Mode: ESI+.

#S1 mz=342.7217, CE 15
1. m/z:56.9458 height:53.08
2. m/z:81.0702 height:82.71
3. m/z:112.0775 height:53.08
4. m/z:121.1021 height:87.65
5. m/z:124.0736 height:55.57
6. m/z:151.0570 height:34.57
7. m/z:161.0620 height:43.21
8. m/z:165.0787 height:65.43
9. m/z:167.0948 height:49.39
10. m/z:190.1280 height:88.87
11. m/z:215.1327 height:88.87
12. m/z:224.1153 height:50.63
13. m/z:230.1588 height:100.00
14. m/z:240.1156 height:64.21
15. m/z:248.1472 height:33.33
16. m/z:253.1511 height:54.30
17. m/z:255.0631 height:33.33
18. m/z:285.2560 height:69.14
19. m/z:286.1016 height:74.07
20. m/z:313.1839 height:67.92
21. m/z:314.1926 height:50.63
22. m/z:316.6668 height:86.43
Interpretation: Small ions: 121.1021 C9H13+, 81.0702 C6H9+. The spectrum may be mixed. Retention 921 s.

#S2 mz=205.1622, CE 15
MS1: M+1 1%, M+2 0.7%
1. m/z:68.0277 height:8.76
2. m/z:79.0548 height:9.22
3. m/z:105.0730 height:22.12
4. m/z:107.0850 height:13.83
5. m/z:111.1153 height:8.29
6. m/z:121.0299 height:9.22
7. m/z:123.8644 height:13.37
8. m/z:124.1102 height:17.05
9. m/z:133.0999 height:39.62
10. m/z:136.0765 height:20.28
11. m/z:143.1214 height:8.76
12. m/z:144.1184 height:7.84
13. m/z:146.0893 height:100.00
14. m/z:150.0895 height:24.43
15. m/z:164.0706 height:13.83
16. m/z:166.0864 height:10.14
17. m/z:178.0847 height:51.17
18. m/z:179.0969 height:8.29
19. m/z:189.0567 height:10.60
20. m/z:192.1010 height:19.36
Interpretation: Neutral losses: C3H9N to 146.0893. Retention 922 s.

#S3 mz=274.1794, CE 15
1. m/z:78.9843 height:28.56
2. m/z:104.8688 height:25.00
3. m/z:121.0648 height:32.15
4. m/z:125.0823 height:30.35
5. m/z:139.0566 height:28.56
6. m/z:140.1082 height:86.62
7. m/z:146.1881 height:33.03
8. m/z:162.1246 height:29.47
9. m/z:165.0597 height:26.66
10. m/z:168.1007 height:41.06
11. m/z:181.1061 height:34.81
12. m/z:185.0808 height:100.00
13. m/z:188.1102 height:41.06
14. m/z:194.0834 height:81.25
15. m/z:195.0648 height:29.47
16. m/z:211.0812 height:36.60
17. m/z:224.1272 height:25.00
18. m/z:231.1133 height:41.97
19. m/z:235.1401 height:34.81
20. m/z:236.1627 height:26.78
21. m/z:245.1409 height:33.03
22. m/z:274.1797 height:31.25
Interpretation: Small ions: 140.1082 C8H14NO+. Retention 922 s.

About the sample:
Acquired on: Waters SYNAPT G2-S
